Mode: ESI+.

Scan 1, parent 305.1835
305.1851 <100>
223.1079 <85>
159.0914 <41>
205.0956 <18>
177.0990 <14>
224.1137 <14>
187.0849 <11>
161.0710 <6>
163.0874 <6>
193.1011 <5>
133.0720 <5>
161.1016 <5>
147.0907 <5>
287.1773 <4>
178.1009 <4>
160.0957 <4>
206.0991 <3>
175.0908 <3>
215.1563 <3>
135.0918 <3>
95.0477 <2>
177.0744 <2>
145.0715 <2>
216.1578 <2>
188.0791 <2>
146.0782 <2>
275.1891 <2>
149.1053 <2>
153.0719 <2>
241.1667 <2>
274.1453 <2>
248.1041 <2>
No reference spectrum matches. Formula candidates: C17H25N2O3+, score 0.15. Elutes at 177 s.

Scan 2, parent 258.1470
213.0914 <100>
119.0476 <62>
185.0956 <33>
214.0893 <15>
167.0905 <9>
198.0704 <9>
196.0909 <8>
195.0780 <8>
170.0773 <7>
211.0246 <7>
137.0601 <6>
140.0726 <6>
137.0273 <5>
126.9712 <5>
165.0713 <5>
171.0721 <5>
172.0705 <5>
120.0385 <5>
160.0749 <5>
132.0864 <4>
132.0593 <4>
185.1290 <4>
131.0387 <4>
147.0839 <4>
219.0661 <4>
Ion formula probably C16H20NO2+. Elutes at 178 s.
Assigned peaks: m/z 213.0914 C14H13O2+ (C2H7N lost); m/z 185.0956 C13H13O+ (C3H7NO lost); m/z 160.0749 C10H10NO+ (C6H10O lost); m/z 137.0601 C8H9O2+ (C8H11N lost); m/z 119.0476 C8H7O+ (C8H13NO lost)

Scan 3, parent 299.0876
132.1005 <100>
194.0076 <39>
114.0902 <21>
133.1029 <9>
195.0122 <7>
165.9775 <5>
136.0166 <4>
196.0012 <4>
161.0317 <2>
The ion is C15H16NaO5+. Another ion of the same compound would help confirm this. Elutes at 185 s.

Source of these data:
Source given for the study: animalia
MS platform: maXis
Preparation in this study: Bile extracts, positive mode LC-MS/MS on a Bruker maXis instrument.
Material: bile
Method: positive mode LC-MS/MS, maXis
Title: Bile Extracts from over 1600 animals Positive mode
